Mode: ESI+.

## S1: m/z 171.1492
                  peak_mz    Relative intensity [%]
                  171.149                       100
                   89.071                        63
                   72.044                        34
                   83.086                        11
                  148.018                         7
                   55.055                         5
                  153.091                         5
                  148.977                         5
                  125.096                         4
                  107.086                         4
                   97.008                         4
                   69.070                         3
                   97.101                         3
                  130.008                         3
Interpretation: Likely formula C9H18N2O ([M+H]+, ion C9H19N2O+). Confidence 0.90. RT 302 s.
Peak formulas, by exact mass: m/z 55.055 C4H7+; m/z 69.070 C5H9+; m/z 72.044 C3H6NO+ (C6H13N lost); m/z 83.086 C6H11+ (C3H8N2O lost); m/z 89.071 C3H9N2O+ (C6H10 lost); m/z 97.101 C7H13+ (C2H6N2O lost); m/z 107.086 C8H11+ (CH8N2O lost); m/z 125.096 C8H13O+ (CH6N2 lost); m/z 171.149 C9H19N2O+ precursor
Chance of each structure for C9H18N2O [M+H]+: 3-Cyclohexyl-1,1-dimethylurea, CN(C)C(=O)NC1CCCCC1 (37%); not listed (63%)

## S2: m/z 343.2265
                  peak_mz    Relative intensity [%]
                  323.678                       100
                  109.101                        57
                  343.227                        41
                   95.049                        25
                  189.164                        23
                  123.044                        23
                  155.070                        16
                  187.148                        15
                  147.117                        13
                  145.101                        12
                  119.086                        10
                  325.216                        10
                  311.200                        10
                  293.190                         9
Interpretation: Ion formula C22H31O3+; adduct and structure open. Class: Prenol lipids. Confidence 0.98. RT 305 s.
Peak formulas, by exact mass: m/z 95.049 C6H7O+; m/z 109.101 C8H13+; m/z 119.086 C9H11+; m/z 123.044 C7H7O2+; m/z 145.101 C11H13+; m/z 147.117 C11H15+; m/z 155.070 C8H11O3+; m/z 187.148 C14H19+; m/z 189.164 C14H21+; m/z 293.190 C21H25O+ (CH6O2 lost); m/z 311.200 C21H27O2+ (CH4O lost); m/z 325.216 C22H29O2+ (H2O lost); m/z 343.227 C22H31O3+ precursor

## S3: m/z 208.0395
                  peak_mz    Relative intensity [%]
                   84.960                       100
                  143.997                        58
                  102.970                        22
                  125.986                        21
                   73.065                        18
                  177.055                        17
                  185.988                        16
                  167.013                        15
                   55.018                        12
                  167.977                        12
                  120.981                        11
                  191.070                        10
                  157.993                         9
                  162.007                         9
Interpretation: Small ions: 73.065 C4H9O+, 55.018 C3H3O+. No formula scored well. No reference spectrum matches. RT 305 s.

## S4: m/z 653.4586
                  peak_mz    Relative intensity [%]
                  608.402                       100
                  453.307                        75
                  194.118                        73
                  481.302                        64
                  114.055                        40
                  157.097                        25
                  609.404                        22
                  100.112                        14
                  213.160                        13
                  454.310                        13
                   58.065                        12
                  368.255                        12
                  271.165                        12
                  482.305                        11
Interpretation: Tentative composition C33H61N6O7+. Confidence 0.55. RT 305 s.
Peak formulas, by exact mass: m/z 58.065 C3H8N+; m/z 100.112 C6H14N+; m/z 114.055 C5H8NO2+; m/z 157.097 C7H13N2O2+; m/z 194.118 C11H16NO2+; m/z 213.160 C11H21N2O2+; m/z 271.165 C13H23N2O4+; m/z 368.255 C19H34N3O4+; m/z 453.307 C23H41N4O5+; m/z 481.302 C24H41N4O6+; m/z 608.402 C31H54N5O7+ (C2H7N lost)

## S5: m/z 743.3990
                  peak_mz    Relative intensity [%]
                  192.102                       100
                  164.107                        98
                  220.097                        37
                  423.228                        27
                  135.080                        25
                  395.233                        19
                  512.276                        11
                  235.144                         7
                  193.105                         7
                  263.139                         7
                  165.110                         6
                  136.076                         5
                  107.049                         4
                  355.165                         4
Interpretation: Tentative composition C42H55N4O8+. Confidence 0.78. RT 306 s.
Peak formulas, by exact mass: m/z 107.049 C7H7O+; m/z 135.080 C9H11O+; m/z 136.076 C8H10NO+; m/z 164.107 C10H14NO+; m/z 192.102 C11H14NO2+; m/z 220.097 C12H14NO3+; m/z 235.144 C13H19N2O2+; m/z 263.139 C14H19N2O3+; m/z 355.165 C20H23N2O4+; m/z 395.233 C24H31N2O3+; m/z 423.228 C25H31N2O4+; m/z 512.276 C28H38N3O6+

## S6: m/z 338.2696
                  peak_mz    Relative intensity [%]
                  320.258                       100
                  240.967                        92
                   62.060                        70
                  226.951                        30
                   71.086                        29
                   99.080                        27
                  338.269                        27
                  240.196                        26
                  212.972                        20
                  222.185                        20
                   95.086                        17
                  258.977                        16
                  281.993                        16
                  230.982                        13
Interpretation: Likely the lipid NAE 18:3;O (C20H35NO3, [M+H]+). Confidence 0.79. RT 307 s.
Peak formulas, by exact mass: m/z 62.060 C2H8NO+; m/z 71.086 C5H11+; m/z 95.086 C7H11+; m/z 99.080 C6H11O+; m/z 222.185 C14H24NO+; m/z 240.196 C14H26NO2+ (C6H10O lost); m/z 320.258 C20H34NO2+ (H2O lost); m/z 338.269 C20H36NO3+ precursor

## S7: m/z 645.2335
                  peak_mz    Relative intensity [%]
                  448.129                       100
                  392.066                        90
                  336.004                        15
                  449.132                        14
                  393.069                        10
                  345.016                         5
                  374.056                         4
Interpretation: Tentative composition C33H39O13+. What was isolated is the M+2 isotope of that ion. RT 308 s.

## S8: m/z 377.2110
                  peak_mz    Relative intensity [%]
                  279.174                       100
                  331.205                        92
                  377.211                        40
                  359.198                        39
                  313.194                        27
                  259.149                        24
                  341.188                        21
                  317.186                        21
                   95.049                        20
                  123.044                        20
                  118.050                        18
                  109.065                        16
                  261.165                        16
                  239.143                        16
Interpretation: Likely formula C25H28O3 ([M+H]+, ion C25H29O3+). Confidence 0.73. RT 310 s.
Peak formulas, by exact mass: m/z 95.049 C6H7O+; m/z 109.065 C7H9O+; m/z 123.044 C7H7O2+; m/z 239.143 C17H19O+; m/z 259.149 C20H19+; m/z 279.174 C20H23O+ (C5H6O2 lost); m/z 313.194 C24H25+ (CH2O2 + H2O lost); m/z 331.205 C24H27O+ (CH2O2 lost); m/z 377.211 C25H29O3+ precursor

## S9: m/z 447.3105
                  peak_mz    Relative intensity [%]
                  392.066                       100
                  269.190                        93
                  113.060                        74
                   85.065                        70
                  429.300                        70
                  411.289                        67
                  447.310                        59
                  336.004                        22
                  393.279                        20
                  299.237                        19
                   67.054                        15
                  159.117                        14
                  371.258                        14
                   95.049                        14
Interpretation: Ion formula C27H43O5+; adduct and structure open. Class: Steroids and steroid derivatives. Confidence 1.00. RT 311 s.
Peak formulas, by exact mass: m/z 67.054 C5H7+; m/z 85.065 C5H9O+; m/z 95.049 C6H7O+; m/z 113.060 C6H9O2+; m/z 159.117 C12H15+; m/z 269.190 C19H25O+; m/z 299.237 C21H31O+; m/z 371.258 C24H35O3+ (C3H8O2 lost); m/z 393.279 C27H37O2+ (3 H2O lost); m/z 411.289 C27H39O3+ (2 H2O lost); m/z 429.300 C27H41O4+ (H2O lost); m/z 447.310 C27H43O5+ precursor

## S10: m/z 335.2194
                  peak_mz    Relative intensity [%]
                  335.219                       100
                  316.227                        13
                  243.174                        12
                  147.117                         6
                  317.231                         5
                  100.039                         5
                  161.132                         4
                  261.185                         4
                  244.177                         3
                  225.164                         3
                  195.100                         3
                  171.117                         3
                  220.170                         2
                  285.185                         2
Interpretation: Likely formula C18H32O4 ([M+Na]+, ion C18H32NaO4+). This scan alone may not settle the call. Confidence 0.83. RT 312 s.
Peak formulas, by exact mass: m/z 147.117 C11H15+; m/z 161.132 C12H17+; m/z 171.117 C13H15+; m/z 195.100 C9H16NaO3+; m/z 225.164 C17H21+; m/z 243.174 C17H23O+ (CH9NaO3 lost); m/z 261.185 C17H25O2+ (CH7NaO2 lost); m/z 335.219 C18H32NaO4+ precursor

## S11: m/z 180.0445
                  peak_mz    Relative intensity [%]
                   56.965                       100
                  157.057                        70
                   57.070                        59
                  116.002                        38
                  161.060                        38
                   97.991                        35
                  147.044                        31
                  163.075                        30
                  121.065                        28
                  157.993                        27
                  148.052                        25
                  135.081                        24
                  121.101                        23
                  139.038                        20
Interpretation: Probably not a sample metabolite as such: calcium adduct ion, CaC6H10N3O+. This scan alone may not settle the call. Confidence 0.88. RT 313 s.

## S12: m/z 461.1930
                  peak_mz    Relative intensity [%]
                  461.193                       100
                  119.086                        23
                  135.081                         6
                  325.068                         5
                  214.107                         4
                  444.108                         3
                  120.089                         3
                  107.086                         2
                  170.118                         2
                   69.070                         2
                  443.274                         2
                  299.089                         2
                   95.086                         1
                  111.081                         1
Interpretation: Small ions: 170.118 C9H16NO2+, 135.081 C9H11O+, 119.086 C9H11+, 111.081 C7H11O+, 107.086 C8H11+, 95.086 C7H11+, 69.070 C5H9+. No formula scored well. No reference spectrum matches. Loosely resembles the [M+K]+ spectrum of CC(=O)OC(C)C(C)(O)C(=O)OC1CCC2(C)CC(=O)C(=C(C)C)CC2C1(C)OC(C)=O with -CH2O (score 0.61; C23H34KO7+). RT 316 s.

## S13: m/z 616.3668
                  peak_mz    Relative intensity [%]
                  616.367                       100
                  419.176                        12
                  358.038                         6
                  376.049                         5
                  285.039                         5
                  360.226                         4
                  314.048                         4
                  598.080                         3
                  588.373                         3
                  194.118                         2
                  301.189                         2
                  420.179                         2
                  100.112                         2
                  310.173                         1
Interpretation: Ion formula C30H51N5NaO7+; adduct and structure open. Another ion of the same compound would help confirm this. RT 317 s.

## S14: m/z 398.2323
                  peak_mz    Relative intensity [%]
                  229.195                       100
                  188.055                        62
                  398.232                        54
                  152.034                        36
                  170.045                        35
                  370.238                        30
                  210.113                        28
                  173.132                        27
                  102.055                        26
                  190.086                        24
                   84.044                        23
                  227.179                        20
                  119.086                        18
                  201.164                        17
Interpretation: Likely formula C24H31NO4 ([M+H]+, ion C24H32NO4+). Class: Pyrrolines. Confidence 0.90. RT 320 s.
Peak formulas, by exact mass: m/z 84.044 C4H6NO+; m/z 102.055 C4H8NO2+; m/z 119.086 C9H11+; m/z 152.034 C7H6NO3+; m/z 170.045 C7H8NO4+; m/z 173.132 C13H17+; m/z 190.086 C11H12NO2+; m/z 201.164 C15H21+; m/z 210.113 C11H16NO3+; m/z 227.179 C17H23+; m/z 229.195 C17H25+; m/z 370.238 C23H32NO3+ (CO lost); m/z 398.232 C24H32NO4+ precursor
Chance of each structure for C24H31NO4 [M+H]+: Altercrasin E, CC=CC1C=C2C=CC3CC(C)CCC3C2(C)C(=O)C12C(=O)NC(C(C)O)C2=O (15%); CC=CC=CC1C=CC2CC(C)C=CC2C1(C)C(O)=C1C(=O)NC(C(C)O)C1=O (in silico) (10%); not listed (75%)

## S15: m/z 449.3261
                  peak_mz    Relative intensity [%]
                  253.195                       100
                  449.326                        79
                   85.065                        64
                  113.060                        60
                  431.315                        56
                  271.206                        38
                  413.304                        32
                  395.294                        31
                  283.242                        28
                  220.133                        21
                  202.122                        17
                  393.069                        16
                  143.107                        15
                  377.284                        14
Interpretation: Tentative composition C27H45O5+. Confidence 0.59. RT 321 s.
Peak formulas, by exact mass: m/z 85.065 C5H9O+; m/z 113.060 C6H9O2+; m/z 143.107 C8H15O2+; m/z 271.206 C19H27O+; m/z 283.242 C21H31+; m/z 377.284 C27H37O+ (H8O4 lost); m/z 395.294 C27H39O2+ (3 H2O lost); m/z 413.304 C27H41O3+ (2 H2O lost); m/z 431.315 C27H43O4+ (H2O lost); m/z 449.326 C27H45O5+ precursor

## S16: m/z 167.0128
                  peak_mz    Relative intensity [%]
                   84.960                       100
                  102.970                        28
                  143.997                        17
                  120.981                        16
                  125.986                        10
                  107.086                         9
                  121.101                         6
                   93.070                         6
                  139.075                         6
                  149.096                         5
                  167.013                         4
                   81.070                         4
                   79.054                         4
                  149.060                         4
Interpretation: Reads as inorganic or metal-containing ion. Confidence 0.80. RT 325 s.

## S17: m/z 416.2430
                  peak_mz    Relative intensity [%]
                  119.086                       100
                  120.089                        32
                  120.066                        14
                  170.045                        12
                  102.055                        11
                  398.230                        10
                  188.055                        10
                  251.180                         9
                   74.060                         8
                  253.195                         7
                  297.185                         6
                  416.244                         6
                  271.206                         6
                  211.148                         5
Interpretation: Likely formula C24H33NO5 ([M+H]+, ion C24H34NO5+). Confidence 0.88. RT 325 s.
Peak formulas, by exact mass: m/z 74.060 C3H8NO+; m/z 102.055 C4H8NO2+; m/z 119.086 C9H11+; m/z 120.066 C4H10NO3+; m/z 170.045 C7H8NO4+; m/z 188.055 C7H10NO5+; m/z 211.148 C16H19+; m/z 251.180 C19H23+; m/z 253.195 C19H25+; m/z 271.206 C19H27O+; m/z 297.185 C20H25O2+; m/z 416.244 C24H34NO5+ precursor

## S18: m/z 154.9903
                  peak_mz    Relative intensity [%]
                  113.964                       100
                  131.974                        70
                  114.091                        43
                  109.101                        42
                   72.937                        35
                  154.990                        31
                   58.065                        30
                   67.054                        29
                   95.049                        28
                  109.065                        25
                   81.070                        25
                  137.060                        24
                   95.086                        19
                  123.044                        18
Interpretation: Probably not a sample metabolite as such: iron adduct ion, FeC4H7N2O+. Confidence 0.92. RT 327 s.

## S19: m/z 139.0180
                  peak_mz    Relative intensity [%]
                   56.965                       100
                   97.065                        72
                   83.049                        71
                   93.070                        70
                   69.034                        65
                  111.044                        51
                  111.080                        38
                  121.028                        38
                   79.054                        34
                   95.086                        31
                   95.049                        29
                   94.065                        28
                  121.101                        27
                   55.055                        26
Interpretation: Probably not a sample metabolite as such: calcium adduct ion, CaC4H7N2O+. This scan alone may not settle the call. Confidence 0.77. RT 330 s.

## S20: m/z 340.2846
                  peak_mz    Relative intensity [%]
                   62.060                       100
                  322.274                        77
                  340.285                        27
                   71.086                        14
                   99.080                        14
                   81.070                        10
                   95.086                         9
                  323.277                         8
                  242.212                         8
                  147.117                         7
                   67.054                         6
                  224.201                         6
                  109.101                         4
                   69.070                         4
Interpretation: Likely formula C20H37NO3 ([M+H]+, ion C20H38NO3+). Confidence 0.93. RT 333 s.
Peak formulas, by exact mass: m/z 62.060 C2H8NO+; m/z 67.054 C5H7+; m/z 71.086 C5H11+; m/z 81.070 C6H9+; m/z 95.086 C7H11+; m/z 99.080 C6H11O+; m/z 109.101 C8H13+; m/z 147.117 C11H15+; m/z 224.201 C14H26NO+; m/z 242.212 C14H28NO2+ (C6H10O lost); m/z 322.274 C20H36NO2+ (H2O lost); m/z 340.285 C20H38NO3+ precursor

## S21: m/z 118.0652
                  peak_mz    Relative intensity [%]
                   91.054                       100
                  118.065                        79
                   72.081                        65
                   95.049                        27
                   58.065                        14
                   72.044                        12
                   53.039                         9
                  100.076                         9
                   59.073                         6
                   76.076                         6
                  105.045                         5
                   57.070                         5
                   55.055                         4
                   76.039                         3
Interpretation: Tentative composition C8H8N+. RT 337 s.

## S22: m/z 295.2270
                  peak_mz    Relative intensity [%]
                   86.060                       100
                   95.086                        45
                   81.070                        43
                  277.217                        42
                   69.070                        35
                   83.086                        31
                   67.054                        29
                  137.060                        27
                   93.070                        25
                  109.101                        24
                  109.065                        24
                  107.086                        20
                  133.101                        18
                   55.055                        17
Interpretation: Ion formula C18H31O3+; adduct and structure open. Confidence 1.00. RT 337 s.
Peak formulas, by exact mass: m/z 55.055 C4H7+; m/z 67.054 C5H7+; m/z 69.070 C5H9+; m/z 81.070 C6H9+; m/z 83.086 C6H11+; m/z 93.070 C7H9+; m/z 95.086 C7H11+; m/z 107.086 C8H11+; m/z 109.065 C7H9O+; m/z 109.101 C8H13+; m/z 133.101 C10H13+; m/z 137.060 C8H9O2+; m/z 277.217 C18H29O2+ (H2O lost)

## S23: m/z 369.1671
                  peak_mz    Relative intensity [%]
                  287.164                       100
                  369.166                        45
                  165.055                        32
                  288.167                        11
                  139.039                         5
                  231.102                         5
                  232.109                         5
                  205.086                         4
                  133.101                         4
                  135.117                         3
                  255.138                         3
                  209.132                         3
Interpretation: Likely formula C20H26O5 ([M+Na]+, ion C20H26NaO5+). Confidence 0.81. RT 338 s.
Peak formulas, by exact mass: m/z 139.039 C7H7O3+; m/z 165.055 C9H9O3+; m/z 231.102 C14H15O3+; m/z 287.164 C18H23O3+ (C2H3NaO2 lost); m/z 369.166 C20H26NaO5+ precursor
Chance of each structure for C20H26O5 [M+Na]+: COc1cc(C2C(C)C=CC3CCCCC32)oc(=O)c1COC(C)=O (in silico) (9%); CC=CC=CCCCCC=Cc1cc(OC)c(COC(C)=O)c(=O)o1 (in silico) (3%); not listed (88%)

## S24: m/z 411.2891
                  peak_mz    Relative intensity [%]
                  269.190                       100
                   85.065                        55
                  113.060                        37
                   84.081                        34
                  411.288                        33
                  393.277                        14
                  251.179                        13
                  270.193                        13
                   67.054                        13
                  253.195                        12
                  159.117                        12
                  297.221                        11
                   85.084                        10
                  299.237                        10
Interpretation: Small ions: 159.117 C12H15+, 113.060 C6H9O2+, 85.065 C5H9O+, 84.081 C5H10N+, 67.054 C5H7+. Possible markers: 84.081 (lysine or pipecolate immonium). No formula scored well. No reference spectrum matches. RT 340 s.

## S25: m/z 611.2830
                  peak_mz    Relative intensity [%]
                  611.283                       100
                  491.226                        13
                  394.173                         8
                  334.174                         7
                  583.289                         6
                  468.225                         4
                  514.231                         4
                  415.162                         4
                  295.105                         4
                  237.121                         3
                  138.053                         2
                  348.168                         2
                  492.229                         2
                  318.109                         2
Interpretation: Tentative composition C33H40N4NaO6+. Confidence 0.58. RT 340 s.
Peak formulas, by exact mass: m/z 138.053 C5H9NNaO2+; m/z 237.121 C10H18N2NaO3+; m/z 295.105 C15H16N2NaO3+; m/z 334.174 C15H25N3NaO4+; m/z 348.168 C19H23N3NaO2+; m/z 394.173 C20H25N3NaO4+; m/z 468.225 C27H31N3NaO3+; m/z 491.226 C25H32N4NaO5+; m/z 514.231 C28H33N3NaO5+ (C5H7NO lost); m/z 583.289 C32H40N4NaO5+ (CO lost); m/z 611.283 C33H40N4NaO6+ precursor
Chance of each structure for C33H40N4O6 [M+Na]+: CC(C)C1NC(=O)C2CCCN2C(=O)C(Cc2ccccc2)NC(=O)C(Cc2ccccc2)OC(=O)C2CCCN2C1=O (in silico) (13%); not listed (87%)

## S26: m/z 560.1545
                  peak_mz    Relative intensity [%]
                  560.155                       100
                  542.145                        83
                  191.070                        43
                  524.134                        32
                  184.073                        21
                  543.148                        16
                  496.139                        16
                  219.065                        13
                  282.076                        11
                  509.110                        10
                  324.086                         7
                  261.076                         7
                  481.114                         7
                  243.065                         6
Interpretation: Tentatively COc1cc(O)c2c(c1)C1=CC3=Nc4cc(C)c(-c5cc(OC)cc(O)c5C(=O)O)cc4OC3(O)CC1(C)OC2=O or a related isomer (C30H25NO10, [M+H]+). Confidence 0.51. RT 346 s.
Peak formulas, by exact mass: m/z 184.073 C9H12O4+•; m/z 191.070 C11H11O3+; m/z 219.065 C12H11O4+; m/z 243.065 C14H11O4+; m/z 261.076 C14H13O5+; m/z 282.076 C16H12NO4+; m/z 324.086 C18H14NO5+; m/z 481.114 C25H21O10+ (C5H5N lost); m/z 496.139 C29H22NO7+ (CH2O2 + H2O lost); m/z 509.110 C29H19NO8+•; m/z 524.134 C30H22NO8+ (2 H2O lost); m/z 542.145 C30H24NO9+ (H2O lost); m/z 560.155 C30H26NO10+ precursor
Chance of each structure for C30H25NO10 [M+H]+: COc1cc(O)c2c(c1)C1=CC3=Nc4cc(C)c(-c5cc(OC)cc(O)c5C(=O)O)cc4OC3(O)CC1(C)OC2=O (41%); not listed (59%)

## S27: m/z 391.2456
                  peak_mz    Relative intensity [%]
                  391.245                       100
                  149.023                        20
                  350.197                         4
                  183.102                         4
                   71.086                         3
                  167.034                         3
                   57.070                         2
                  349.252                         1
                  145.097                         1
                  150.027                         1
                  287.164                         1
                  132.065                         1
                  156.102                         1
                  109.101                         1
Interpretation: Tentative composition C21H36NaO5+. Confidence 0.63. RT 350 s.
Peak formulas, by exact mass: m/z 57.070 C4H9+; m/z 71.086 C5H11+; m/z 109.101 C8H13+; m/z 149.023 C8H5O3+; m/z 167.034 C8H7O4+; m/z 183.102 C10H15O3+; m/z 391.245 C21H36NaO5+ precursor

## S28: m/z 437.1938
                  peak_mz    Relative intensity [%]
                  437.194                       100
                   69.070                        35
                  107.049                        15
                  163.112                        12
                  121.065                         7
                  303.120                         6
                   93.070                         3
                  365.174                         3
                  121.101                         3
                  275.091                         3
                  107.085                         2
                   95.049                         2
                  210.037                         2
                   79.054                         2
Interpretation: Tentative composition C26H29O6+. Confidence 0.56. RT 350 s.
Peak formulas, by exact mass: m/z 69.070 C5H9+; m/z 79.054 C6H7+; m/z 93.070 C7H9+; m/z 95.049 C6H7O+; m/z 107.049 C7H7O+; m/z 107.085 C8H11+; m/z 121.065 C8H9O+; m/z 163.112 C11H15O+; m/z 275.091 C15H15O5+; m/z 365.174 C23H25O4+ (C3H4O2 lost); m/z 437.194 C26H29O6+ precursor

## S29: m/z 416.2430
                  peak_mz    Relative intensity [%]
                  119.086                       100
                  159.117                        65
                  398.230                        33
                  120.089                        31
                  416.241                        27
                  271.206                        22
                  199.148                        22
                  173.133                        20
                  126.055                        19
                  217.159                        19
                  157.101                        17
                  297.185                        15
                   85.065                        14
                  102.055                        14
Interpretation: Likely formula C24H33NO5 ([M+H]+, ion C24H34NO5+). Confidence 0.89. RT 351 s.
Peak formulas, by exact mass: m/z 85.065 C5H9O+; m/z 102.055 C4H8NO2+; m/z 119.086 C9H11+; m/z 126.055 C6H8NO2+; m/z 157.101 C12H13+; m/z 159.117 C12H15+; m/z 173.133 C13H17+; m/z 199.148 C15H19+; m/z 217.159 C15H21O+; m/z 271.206 C19H27O+; m/z 297.185 C20H25O2+; m/z 416.241 C24H34NO5+ precursor

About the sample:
Mass spectrometer: Q Exactive
Method: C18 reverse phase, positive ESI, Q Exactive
Run type: pooled QC
Title: Chemical and Genetic Fungal Diversity
Keywords: LCMS, ALTERNARIA
Repository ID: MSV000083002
